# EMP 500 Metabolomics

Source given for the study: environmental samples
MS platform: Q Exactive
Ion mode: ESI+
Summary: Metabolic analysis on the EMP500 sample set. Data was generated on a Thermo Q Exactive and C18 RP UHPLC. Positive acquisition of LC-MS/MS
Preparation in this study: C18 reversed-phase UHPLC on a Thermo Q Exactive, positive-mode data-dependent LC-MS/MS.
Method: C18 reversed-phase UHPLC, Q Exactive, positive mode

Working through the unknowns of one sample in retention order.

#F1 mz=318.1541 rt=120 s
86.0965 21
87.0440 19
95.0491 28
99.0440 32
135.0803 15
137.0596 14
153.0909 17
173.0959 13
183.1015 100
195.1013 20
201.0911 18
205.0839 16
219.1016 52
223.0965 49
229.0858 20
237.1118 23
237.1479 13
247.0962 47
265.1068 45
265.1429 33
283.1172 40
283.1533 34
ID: Best ion formula, uncertain: C14H24NO7+. Estimated probability 0.89.
Peak formulas, by exact mass: 86.0965 = C5H12N+; 87.0440 = C4H7O2+; 95.0491 = C6H7O+; 99.0440 = C5H7O2+; 135.0803 = C9H11O+ (C5H13NO6 lost); 137.0596 = C8H9O2+ (C6H15NO5 lost); 153.0909 = C9H13O2+ (C5H11NO5 lost); 173.0959 = C12H13O+ (C2H11NO6 lost); 183.1015 = C10H15O3+ (C4H9NO4 lost); 195.1013 = C11H15O3+ (C3H9NO4 lost); 201.0911 = C13H13O2+ (CH11NO5 lost); 219.1016 = C13H15O3+ (CH9NO4 lost); 223.0965 = C12H15O4+ (C2H9NO3 lost); 229.0858 = C14H13O3+ (H11NO4 lost); 237.1118 = C13H17O4+ (CH7NO3 lost); 247.0962 = C14H15O4+ (H9NO3 lost); 265.1068 = C14H17O5+ (2 H2O + NH3 lost); 283.1172 = C14H19O6+ (H2O + NH3 lost)

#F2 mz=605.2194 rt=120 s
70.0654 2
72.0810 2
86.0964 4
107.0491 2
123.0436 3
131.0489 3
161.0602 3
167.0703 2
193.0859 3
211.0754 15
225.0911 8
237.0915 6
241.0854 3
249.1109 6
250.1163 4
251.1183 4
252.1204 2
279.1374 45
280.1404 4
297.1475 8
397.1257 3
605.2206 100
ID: Low-mass fragments fit 86.0964 C5H12N+, 72.0810 C4H10N+, 70.0654 C4H8N+. Formula candidates: C25H37N2O15+ (100% of fragment height). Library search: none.

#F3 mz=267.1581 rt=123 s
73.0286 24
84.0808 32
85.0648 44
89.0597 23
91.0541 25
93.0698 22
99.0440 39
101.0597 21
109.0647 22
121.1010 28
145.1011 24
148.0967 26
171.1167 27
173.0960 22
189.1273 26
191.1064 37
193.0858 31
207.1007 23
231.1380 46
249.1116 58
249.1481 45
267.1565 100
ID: Precursor loses H2O to 249.1481, 2 H2O to 231.1380, C6H10O4 to 121.1010. Low-mass fragments fit 145.1011 C11H13+, 121.1010 C9H13+, 109.0647 C7H9O+, 101.0597 C5H9O2+, 99.0440 C5H7O2+, 93.0698 C7H9+, 91.0541 C7H7+, 89.0597 C4H9O2+, 85.0648 C5H9O+, 84.0808 C5H10N+, 73.0286 C3H5O2+. Often a marker: 91.0541 (benzyl or tropylium), 89.0597 (polyethylene glycol unit), 84.0808 (lysine or pipecolate immonium); isomers are possible. No formula scored well. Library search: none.

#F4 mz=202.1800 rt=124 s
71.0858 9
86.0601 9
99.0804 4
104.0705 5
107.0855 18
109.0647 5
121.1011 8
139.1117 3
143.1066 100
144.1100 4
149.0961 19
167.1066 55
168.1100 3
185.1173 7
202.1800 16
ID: [M]+ of C11H24NO2, probably Hexanoylcholine, CCCCCC(=O)OCC[N+](C)(C)C. Estimated probability 0.71.
Peak formulas, by exact mass: 71.0858 = C5H11+ from *CCCCC; 86.0601 = C4H8NO+ (C7H16O lost); 104.0705 = C4H10NO2+ (C7H14 lost); 107.0855 = C8H11+ (C3H13NO2 lost); 109.0647 = C7H9O+ (C4H15NO lost); 121.1011 = C9H13+ (C2H11NO2 lost); 143.1066 = C8H15O2+ from *CCOC(=O)CCCCC; 202.1800 = C11H24NO2+ (precursor)
Structure candidates for C11H24NO2 [M]+, most likely first: 0.71 Hexanoylcholine, CCCCCC(=O)OCC[N+](C)(C)C; 0.29 other

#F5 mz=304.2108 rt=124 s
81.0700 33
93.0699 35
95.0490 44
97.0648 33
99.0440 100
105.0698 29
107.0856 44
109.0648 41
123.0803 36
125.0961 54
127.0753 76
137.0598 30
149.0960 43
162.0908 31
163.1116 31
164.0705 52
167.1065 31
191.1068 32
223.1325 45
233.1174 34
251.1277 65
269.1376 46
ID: A weak lead: CAR 8:0;O, C15H29NO5, [M+H]+. This scan alone may not settle the call. Estimated probability 0.52.
Peak formulas, by exact mass: 81.0700 = C6H9+; 93.0699 = C7H9+; 95.0490 = C6H7O+; 97.0648 = C6H9O+; 99.0440 = C5H7O2+; 105.0698 = C8H9+ (C7H21NO5 lost); 107.0856 = C8H11+ (C7H19NO5 lost); 109.0648 = C7H9O+ (C8H21NO4 lost); 123.0803 = C8H11O+ (C7H19NO4 lost); 125.0961 = C8H13O+ (C7H17NO4 lost); 127.0753 = C7H11O2+ (C8H19NO3 lost); 137.0598 = C8H9O2+ (C7H21NO3 lost); 149.0960 = C10H13O+ (C5H17NO4 lost); 162.0908 = C10H12NO+ (C5H18O4 lost); 163.1116 = C11H15O+ (C4H15NO4 lost); 164.0705 = C9H10NO2+ (C6H20O3 lost); 167.1065 = C10H15O2+ (C5H15NO3 lost); 191.1068 = C12H15O2+ (C3H15NO3 lost); 223.1325 = C13H19O3+ (C2H11NO2 lost)

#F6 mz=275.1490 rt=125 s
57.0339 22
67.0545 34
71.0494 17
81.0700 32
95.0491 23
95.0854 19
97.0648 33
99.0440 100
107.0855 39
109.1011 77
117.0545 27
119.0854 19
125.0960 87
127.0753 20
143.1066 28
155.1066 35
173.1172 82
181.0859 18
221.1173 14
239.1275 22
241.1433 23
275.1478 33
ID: Ion C13H23O6+, likely [M+H]+ of C13H22O6; structure open. Estimated probability 0.75.
Peak formulas, by exact mass: 57.0339 = C3H5O+; 67.0545 = C5H7+; 71.0494 = C4H7O+; 81.0700 = C6H9+ (C7H14O6 lost); 95.0491 = C6H7O+ (C7H16O5 lost); 95.0854 = C7H11+ (C6H12O6 lost); 97.0648 = C6H9O+ (C7H14O5 lost); 99.0440 = C5H7O2+ (C8H16O4 lost); 107.0855 = C8H11+ (C5H12O6 lost); 109.1011 = C8H13+ (C5H10O6 lost); 117.0545 = C5H9O3+ (C8H14O3 lost); 119.0854 = C9H11+ (C4H12O6 lost); 125.0960 = C8H13O+ (C5H10O5 lost); 127.0753 = C7H11O2+ (C6H12O4 lost); 143.1066 = C8H15O2+ (C5H8O4 lost); 155.1066 = C9H15O2+ (C4H8O4 lost); 173.1172 = C9H17O3+ (C4H6O3 lost); 181.0859 = C10H13O3+ (C3H10O3 lost); 221.1173 = C13H17O3+ (3 H2O lost); 239.1275 = C13H19O4+ (2 H2O lost); 275.1478 = C13H23O6+ (precursor)

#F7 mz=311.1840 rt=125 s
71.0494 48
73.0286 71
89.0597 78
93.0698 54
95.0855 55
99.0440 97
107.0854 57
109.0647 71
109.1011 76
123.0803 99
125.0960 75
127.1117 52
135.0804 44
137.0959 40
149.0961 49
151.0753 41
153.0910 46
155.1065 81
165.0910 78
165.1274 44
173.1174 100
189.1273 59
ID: Best ion formula, uncertain: C17H27O5+. Estimated probability 0.87.
Peak formulas, by exact mass: 71.0494 = C4H7O+; 73.0286 = C3H5O2+; 93.0698 = C7H9+; 95.0855 = C7H11+; 99.0440 = C5H7O2+; 107.0854 = C8H11+; 109.0647 = C7H9O+; 109.1011 = C8H13+; 123.0803 = C8H11O+ (C9H16O4 lost); 125.0960 = C8H13O+ (C9H14O4 lost); 127.1117 = C8H15O+ (C9H12O4 lost); 135.0804 = C9H11O+ (C8H16O4 lost); 137.0959 = C9H13O+ (C8H14O4 lost); 149.0961 = C10H13O+ (C7H14O4 lost); 151.0753 = C9H11O2+ (C8H16O3 lost); 153.0910 = C9H13O2+ (C8H14O3 lost); 155.1065 = C9H15O2+ (C8H12O3 lost); 165.0910 = C10H13O2+ (C7H14O3 lost); 165.1274 = C11H17O+ (C6H10O4 lost); 173.1174 = C9H17O3+ (C8H10O2 lost); 189.1273 = C13H17O+ (C4H10O4 lost)

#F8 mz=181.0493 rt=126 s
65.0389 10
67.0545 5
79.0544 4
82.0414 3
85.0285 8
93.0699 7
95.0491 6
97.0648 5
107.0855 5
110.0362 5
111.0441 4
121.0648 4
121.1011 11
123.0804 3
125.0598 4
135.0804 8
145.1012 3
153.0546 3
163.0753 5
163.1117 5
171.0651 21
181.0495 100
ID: [M+H-H2O]+ of C9H10O5; best candidate, uncertain: Syringic acid, COc1cc(C(=O)O)cc(OC)c1O. Estimated probability 0.56.
Peak formulas, by exact mass: 65.0389 = C5H5+ (C4H4O4 lost); 67.0545 = C5H7+ (C4H2O4 lost); 79.0544 = C6H7+ (C3H2O4 lost); 85.0285 = C4H5O2+ (C5H4O2 lost); 93.0699 = C7H9+ (C2O4 lost); 95.0491 = C6H7O+ (C3H2O3 lost); 97.0648 = C6H9O+ (C3O3 lost); 110.0362 = C6H6O2+•; 111.0441 = C6H7O2+ (C3H2O2 lost); 125.0598 = C7H9O2+ (C2O2 lost); 153.0546 = C8H9O3+ (CO lost); 181.0495 = C9H9O4+ (precursor)
Structure candidates for C9H10O5 [M+H-H2O]+, most likely first: 0.56 Syringic acid, COc1cc(C(=O)O)cc(OC)c1O; 0.05 3-Hydroxy-4,5-dimethoxybenzoic acid, COc1cc(C(=O)O)cc(O)c1OC; 0.39 other

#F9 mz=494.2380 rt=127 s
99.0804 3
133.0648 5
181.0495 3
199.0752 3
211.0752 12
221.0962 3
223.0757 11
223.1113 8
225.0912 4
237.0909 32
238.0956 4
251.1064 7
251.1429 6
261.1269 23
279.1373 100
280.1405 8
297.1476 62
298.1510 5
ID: Composition C25H36NO9+; not identified further. Estimated probability 1.00.
Peak formulas, by exact mass: 133.0648 = C9H9O+; 211.0752 = C14H11O2+; 223.0757 = C15H11O2+; 223.1113 = C16H15O+; 237.0909 = C16H13O2+; 251.1064 = C17H15O2+; 251.1429 = C18H19O+; 261.1269 = C19H17O+; 297.1476 = C19H21O3+ (C6H15NO6 lost)

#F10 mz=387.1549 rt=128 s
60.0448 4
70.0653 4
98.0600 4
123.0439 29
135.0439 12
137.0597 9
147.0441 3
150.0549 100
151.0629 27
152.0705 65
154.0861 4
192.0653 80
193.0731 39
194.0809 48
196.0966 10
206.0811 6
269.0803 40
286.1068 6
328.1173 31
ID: [M+H]+ of C20H22N2O6; a weak lead is N-Acetyldopamine dimer-3, CC(=O)NCCc1ccc2c(c1)OC(NC(C)=O)C(c1ccc(O)c(O)c1)O2 or something close to it. Estimated probability 0.52.
Peak formulas, by exact mass: 60.0448 = C2H6NO+; 70.0653 = C4H8N+; 123.0439 = C7H7O2+; 135.0439 = C8H7O2+; 137.0597 = C8H9O2+; 150.0549 = C8H8NO2+; 151.0629 = C8H9NO2+•; 152.0705 = C8H10NO2+; 192.0653 = C10H10NO3+ (C10H13NO3 lost); 193.0731 = C10H11NO3+•; 194.0809 = C10H12NO3+ (C10H11NO3 lost); 196.0966 = C10H14NO3+ (C10H9NO3 lost); 206.0811 = C11H12NO3+ (C9H11NO3 lost); 269.0803 = C16H13O4+ (C4H10N2O2 lost); 286.1068 = C16H16NO4+ (C4H7NO2 lost); 328.1173 = C18H18NO5+ (C2H5NO lost)
Structure candidates for C20H22N2O6 [M+H]+, most likely first: 0.38 N-Acetyldopamine dimer-3, CC(=O)NCCc1ccc2c(c1)OC(NC(C)=O)C(c1ccc(O)c(O)c1)O2; 0.35 N-Acetyldopamine dimer-1, CC(=O)NCCc1ccc2c(c1)OC(c1ccc(O)c(O)c1)C(NC(C)=O)O2; 0.27 other

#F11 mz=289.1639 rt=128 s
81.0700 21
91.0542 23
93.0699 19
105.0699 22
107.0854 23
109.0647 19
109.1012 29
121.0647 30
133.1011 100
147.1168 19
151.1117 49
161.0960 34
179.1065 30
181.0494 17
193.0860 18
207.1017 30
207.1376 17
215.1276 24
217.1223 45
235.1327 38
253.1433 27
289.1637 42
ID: A weak lead: MG 11:2;O2, C14H24O6, [M+H]+. This scan alone may not settle the call. Estimated probability 0.53.
Peak formulas, by exact mass: 81.0700 = C6H9+; 91.0542 = C7H7+ (C7H18O6 lost); 93.0699 = C7H9+ (C7H16O6 lost); 105.0699 = C8H9+ (C6H16O6 lost); 107.0854 = C8H11+ (C6H14O6 lost); 109.0647 = C7H9O+ (C7H16O5 lost); 109.1012 = C8H13+ (C6H12O6 lost); 121.0647 = C8H9O+ (C6H16O5 lost); 133.1011 = C10H13+ (C4H12O6 lost); 147.1168 = C11H15+ (C3H10O6 lost); 151.1117 = C10H15O+ (C4H10O5 lost); 161.0960 = C11H13O+ (C3H12O5 lost); 179.1065 = C11H15O2+ (C3H10O4 lost); 193.0860 = C11H13O3+ (C3H12O3 lost); 207.1017 = C12H15O3+ (C2H10O3 lost); 207.1376 = C13H19O2+ (CH6O4 lost); 215.1276 = C11H19O4+ (C3H6O2 lost); 217.1223 = C14H17O2+ (H8O4 lost); 235.1327 = C14H19O3+ (3 H2O lost); 253.1433 = C14H21O4+ (2 H2O lost); 289.1637 = C14H25O6+ (precursor)

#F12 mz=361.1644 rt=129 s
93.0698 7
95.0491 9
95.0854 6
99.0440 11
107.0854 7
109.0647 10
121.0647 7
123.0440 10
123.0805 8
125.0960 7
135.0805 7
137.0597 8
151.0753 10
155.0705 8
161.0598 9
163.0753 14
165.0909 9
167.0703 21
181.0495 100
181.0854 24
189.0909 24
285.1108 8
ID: Ion C20H25O6+, likely [M+H]+ of C20H24O6; structure open. Estimated probability 0.87.
Peak formulas, by exact mass: 93.0698 = C7H9+; 95.0491 = C6H7O+; 95.0854 = C7H11+; 99.0440 = C5H7O2+; 107.0854 = C8H11+; 109.0647 = C7H9O+; 121.0647 = C8H9O+; 123.0440 = C7H7O2+; 123.0805 = C8H11O+; 125.0960 = C8H13O+; 135.0805 = C9H11O+; 137.0597 = C8H9O2+; 151.0753 = C9H11O2+; 155.0705 = C8H11O3+; 161.0598 = C10H9O2+; 163.0753 = C10H11O2+ (C10H14O4 lost); 165.0909 = C10H13O2+ (C10H12O4 lost); 167.0703 = C9H11O3+ (C11H14O3 lost); 181.0495 = C9H9O4+ (C11H16O2 lost); 181.0854 = C10H13O3+ (C10H12O3 lost); 189.0909 = C12H13O2+ (C8H12O4 lost); 285.1108 = C17H17O4+ (C3H8O2 lost)

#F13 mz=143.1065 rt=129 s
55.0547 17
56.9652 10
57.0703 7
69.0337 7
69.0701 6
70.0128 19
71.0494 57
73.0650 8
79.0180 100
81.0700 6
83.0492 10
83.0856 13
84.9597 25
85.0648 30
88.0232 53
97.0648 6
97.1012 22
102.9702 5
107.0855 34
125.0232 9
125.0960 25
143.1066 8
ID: Ion C8H15O2+, likely [M+H]+ of C8H14O2; structure open. Estimated probability 0.85.
Peak formulas, by exact mass: 55.0547 = C4H7+ (C4H8O2 lost); 57.0703 = C4H9+ (C4H6O2 lost); 69.0337 = C4H5O+ (C4H10O lost); 69.0701 = C5H9+ (C3H6O2 lost); 71.0494 = C4H7O+ (C4H8O lost); 73.0650 = C4H9O+ (C4H6O lost); 81.0700 = C6H9+ (C2H6O2 lost); 83.0492 = C5H7O+ (C3H8O lost); 83.0856 = C6H11+ (C2H4O2 lost); 85.0648 = C5H9O+ (C3H6O lost); 97.0648 = C6H9O+ (C2H6O lost); 97.1012 = C7H13+ (CH2O2 lost); 107.0855 = C8H11+ (2 H2O lost); 125.0960 = C8H13O+ (H2O lost); 143.1066 = C8H15O2+ (precursor)

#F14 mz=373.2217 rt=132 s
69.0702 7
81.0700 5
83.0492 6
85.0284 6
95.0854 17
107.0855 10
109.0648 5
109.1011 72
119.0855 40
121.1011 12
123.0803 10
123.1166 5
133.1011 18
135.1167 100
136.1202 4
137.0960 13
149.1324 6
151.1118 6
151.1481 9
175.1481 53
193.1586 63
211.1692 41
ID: Ion C19H33O7+, likely [M+H]+ of C19H32O7; structure open. Class: Fatty Acyls. Estimated probability 0.98.
Peak formulas, by exact mass: 69.0702 = C5H9+; 81.0700 = C6H9+; 83.0492 = C5H7O+; 85.0284 = C4H5O2+; 95.0854 = C7H11+; 107.0855 = C8H11+; 109.0648 = C7H9O+; 109.1011 = C8H13+; 119.0855 = C9H11+; 121.1011 = C9H13+; 123.0803 = C8H11O+; 123.1166 = C9H15+; 133.1011 = C10H13+; 135.1167 = C10H15+; 137.0960 = C9H13O+; 149.1324 = C11H17+; 151.1118 = C10H15O+; 151.1481 = C11H19+; 175.1481 = C13H19+ (C6H14O7 lost); 193.1586 = C13H21O+ (C6H12O6 lost); 211.1692 = C13H23O2+ (C6H10O5 lost)
Structure candidates for C19H32O7 [M+H]+, most likely first: 0.12 CC1=CC(=O)CC(C)(C)C1CCC(C)OC1OC(CO)C(O)C(O)C1O; 0.88 other

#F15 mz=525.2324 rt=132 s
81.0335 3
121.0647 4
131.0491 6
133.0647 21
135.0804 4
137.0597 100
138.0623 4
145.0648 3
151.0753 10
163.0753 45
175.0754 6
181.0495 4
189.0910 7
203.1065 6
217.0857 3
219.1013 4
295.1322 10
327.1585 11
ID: [M+H]+ of C26H36O11; a weak lead is Secoisolariciresinol monoglucoside, COc1cc(CC(CO)C(COC2OC(CO)C(O)C(O)C2O)Cc2ccc(O)c(OC)c2)ccc1O or something close to it. Class: Lignan glycosides. Estimated probability 0.51.
Peak formulas, by exact mass: 121.0647 = C8H9O+; 131.0491 = C9H7O+; 133.0647 = C9H9O+; 135.0804 = C9H11O+; 137.0597 = C8H9O2+; 151.0753 = C9H11O2+; 163.0753 = C10H11O2+; 175.0754 = C11H11O2+; 189.0910 = C12H13O2+; 203.1065 = C13H15O2+; 219.1013 = C13H15O3+; 327.1585 = C20H23O4+ (C6H14O7 lost)
Structure candidates for C26H36O11 [M+H]+, most likely first: 0.27 Secoisolariciresinol monoglucoside, COc1cc(CC(CO)C(COC2OC(CO)C(O)C(O)C2O)Cc2ccc(O)c(OC)c2)ccc1O; 0.73 other

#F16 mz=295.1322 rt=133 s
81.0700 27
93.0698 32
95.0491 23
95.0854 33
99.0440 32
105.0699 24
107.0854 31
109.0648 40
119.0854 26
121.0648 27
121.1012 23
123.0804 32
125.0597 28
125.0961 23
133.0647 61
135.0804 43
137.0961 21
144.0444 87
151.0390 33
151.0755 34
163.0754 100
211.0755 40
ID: Composition C19H19O3+; not identified further. This scan alone may not settle the call. Estimated probability 0.96.
Peak formulas, by exact mass: 81.0700 = C6H9+; 93.0698 = C7H9+; 95.0491 = C6H7O+; 95.0854 = C7H11+; 99.0440 = C5H7O2+ (C14H12O lost); 105.0699 = C8H9+ (C11H10O3 lost); 107.0854 = C8H11+ (C11H8O3 lost); 109.0648 = C7H9O+ (C12H10O2 lost); 119.0854 = C9H11+ (C10H8O3 lost); 121.0648 = C8H9O+ (C11H10O2 lost); 121.1012 = C9H13+ (C10H6O3 lost); 123.0804 = C8H11O+ (C11H8O2 lost); 125.0597 = C7H9O2+ (C12H10O lost); 125.0961 = C8H13O+ (C11H6O2 lost); 133.0647 = C9H9O+ (C10H10O2 lost); 135.0804 = C9H11O+ (C10H8O2 lost); 137.0961 = C9H13O+ (C10H6O2 lost); 151.0390 = C8H7O3+ (C11H12 lost); 151.0755 = C9H11O2+ (C10H8O lost); 163.0754 = C10H11O2+ (C9H8O lost); 211.0755 = C14H11O2+ (C5H8O lost)

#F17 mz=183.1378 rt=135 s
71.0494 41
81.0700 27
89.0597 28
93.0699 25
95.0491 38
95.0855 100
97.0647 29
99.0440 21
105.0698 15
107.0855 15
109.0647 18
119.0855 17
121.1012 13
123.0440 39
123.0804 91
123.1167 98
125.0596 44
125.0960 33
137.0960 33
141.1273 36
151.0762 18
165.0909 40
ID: Ion C11H19O2+, likely [M+H]+ of C11H18O2; structure open. Estimated probability 0.82.
Peak formulas, by exact mass: 71.0494 = C4H7O+ (C7H12O lost); 81.0700 = C6H9+ (C5H10O2 lost); 93.0699 = C7H9+ (C4H10O2 lost); 95.0491 = C6H7O+ (C5H12O lost); 95.0855 = C7H11+ (C4H8O2 lost); 97.0647 = C6H9O+ (C5H10O lost); 99.0440 = C5H7O2+ (C6H12 lost); 105.0698 = C8H9+ (C3H10O2 lost); 107.0855 = C8H11+ (C3H8O2 lost); 109.0647 = C7H9O+ (C4H10O lost); 119.0855 = C9H11+ (C2H8O2 lost); 121.1012 = C9H13+ (C2H6O2 lost); 123.0804 = C8H11O+ (C3H8O lost); 123.1167 = C9H15+ (C2H4O2 lost); 125.0596 = C7H9O2+ (C4H10 lost); 125.0960 = C8H13O+ (C3H6O lost); 137.0960 = C9H13O+ (C2H6O lost); 141.1273 = C9H17O+ (C2H2O lost)
Structure candidates for C11H18O2 [M+H]+, most likely first: 0.11 6-(3-hexenyl)tetrahydro-2H-pyran-2-one, CCC=CCCC1CCCC(=O)O1; 0.89 other

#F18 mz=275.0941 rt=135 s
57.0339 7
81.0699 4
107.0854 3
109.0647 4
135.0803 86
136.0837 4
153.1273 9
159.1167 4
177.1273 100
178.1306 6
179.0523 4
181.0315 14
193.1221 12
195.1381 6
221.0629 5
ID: Best ion formula, uncertain: C12H19O5S+. Estimated probability 0.78.
Peak formulas, by exact mass: 57.0339 = C3H5O+; 109.0647 = C7H9O+ (C5H10O4S lost); 135.0803 = C9H11O+ (C3H8O4S lost); 153.1273 = C10H17O+ (C2H2O4S lost); 177.1273 = C12H17O+ (H2O4S lost); 181.0315 = C9H9O2S+ (C3H10O3 lost); 193.1221 = C12H17O2+ (H2O3S lost); 195.1381 = C12H19O2+ (SO3 lost); 221.0629 = C12H13O2S+ (3 H2O lost)

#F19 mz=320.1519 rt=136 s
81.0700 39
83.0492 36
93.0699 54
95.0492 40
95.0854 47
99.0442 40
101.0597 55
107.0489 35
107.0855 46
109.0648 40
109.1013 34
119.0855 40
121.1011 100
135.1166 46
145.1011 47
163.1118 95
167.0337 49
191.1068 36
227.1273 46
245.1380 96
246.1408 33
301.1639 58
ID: Formula candidates: C14H26NO5S+ (95% of fragment height). The first would be C14H25NO5S as [M+H]+. If C14H26NO5S+: fragments: 245.1380 C12H21O5+, 227.1273 C12H19O4+, 191.1068 C12H15O2+, 167.0337 C8H7O4+, 163.1118 C11H15O+, 145.1011 C11H13+, 135.1166 C10H15+, 121.1011 C9H13+, 119.0855 C9H11+, 109.1013 C8H13+, 109.0648 C7H9O+, 107.0855 C8H11+, 107.0489 C7H7O+, 101.0597 C5H9O2+, 99.0442 C5H7O2+, 95.0854 C7H11+, 95.0492 C6H7O+, 93.0699 C7H9+, 83.0492 C5H7O+, 81.0700 C6H9+. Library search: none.

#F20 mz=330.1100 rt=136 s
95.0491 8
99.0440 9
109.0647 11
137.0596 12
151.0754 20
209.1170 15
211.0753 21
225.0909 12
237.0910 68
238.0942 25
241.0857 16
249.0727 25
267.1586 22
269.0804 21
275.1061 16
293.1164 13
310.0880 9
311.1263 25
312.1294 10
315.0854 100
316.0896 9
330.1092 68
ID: Best ion formula, uncertain: C19H17NNaO3+. Estimated probability 0.68.
Peak formulas, by exact mass: 95.0491 = C6H7O+; 99.0440 = C5H7O2+; 109.0647 = C7H9O+; 137.0596 = C8H9O2+ (C11H8NNaO lost); 151.0754 = C9H11O2+ (C10H6NNaO lost); 211.0753 = C14H11O2+ (C5H6NNaO lost); 225.0909 = C15H13O2+ (C4H4NNaO lost); 237.0910 = C16H13O2+ (C3H4NNaO lost); 241.0857 = C15H13O3+ (C4H4NNa lost); 269.0804 = C17H12NNaO+•; 275.1061 = C19H15O2+ (H2NNaO lost); 293.1164 = C19H17O3+ (NNa lost); 315.0854 = C18H14NNaO3+•; 330.1092 = C19H17NNaO3+ (precursor)
Structure candidates for C19H17NO3 [M+Na]+, most likely first: 0.07 Rutacridone, C=C(C)C1Cc2c(cc(O)c3c(=O)c4ccccc4n(C)c23)O1; 0.03 2-[(E)-2-(3,4-dimethoxyphenyl)ethenyl]quinolin-8-ol, COc1ccc(C=Cc2ccc3cccc(O)c3n2)cc1OC; 0.03 COc1cc2c(cc1OC)-c1cc3ccccc3c(=O)n1CC2; 0.87 other

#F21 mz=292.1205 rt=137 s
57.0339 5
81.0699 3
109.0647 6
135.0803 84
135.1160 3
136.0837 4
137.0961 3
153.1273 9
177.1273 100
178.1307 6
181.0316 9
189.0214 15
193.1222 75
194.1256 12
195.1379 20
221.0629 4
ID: Low-mass fragments fit 153.1273 C10H17O+, 135.0803 C9H11O+, 109.0647 C7H9O+, 57.0339 C3H5O+. Formula candidates: C14H19N3O2P+ (79% of fragment height); C12H22NO5S+ (69% of fragment height). The first would be C14H18N3O2P as [M+H]+. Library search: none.

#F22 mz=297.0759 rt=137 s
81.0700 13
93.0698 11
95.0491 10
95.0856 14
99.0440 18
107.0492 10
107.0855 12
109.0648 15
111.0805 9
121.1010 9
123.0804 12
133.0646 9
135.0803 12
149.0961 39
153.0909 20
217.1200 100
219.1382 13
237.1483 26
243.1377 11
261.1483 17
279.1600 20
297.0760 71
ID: Best ion formula, uncertain: C12H18NaO5S+. This ion alone may not settle the call. Estimated probability 0.74.
Peak formulas, by exact mass: 81.0700 = C6H9+; 93.0698 = C7H9+; 95.0491 = C6H7O+; 95.0856 = C7H11+; 99.0440 = C5H7O2+ (C7H11NaO3S lost); 107.0492 = C7H7O+ (C5H11NaO4S lost); 107.0855 = C8H11+ (C4H7NaO5S lost); 109.0648 = C7H9O+ (C5H9NaO4S lost); 111.0805 = C7H11O+ (C5H7NaO4S lost); 121.1010 = C9H13+ (C3H5NaO5S lost); 123.0804 = C8H11O+ (C4H7NaO4S lost); 133.0646 = C9H9O+ (C3H9NaO4S lost); 135.0803 = C9H11O+ (C3H7NaO4S lost); 149.0961 = C10H13O+ (C2H5NaO4S lost); 153.0909 = C9H13O2+ (C3H5NaO3S lost); 217.1200 = C12H18NaO2+ (SO3 lost); 297.0760 = C12H18NaO5S+ (precursor)
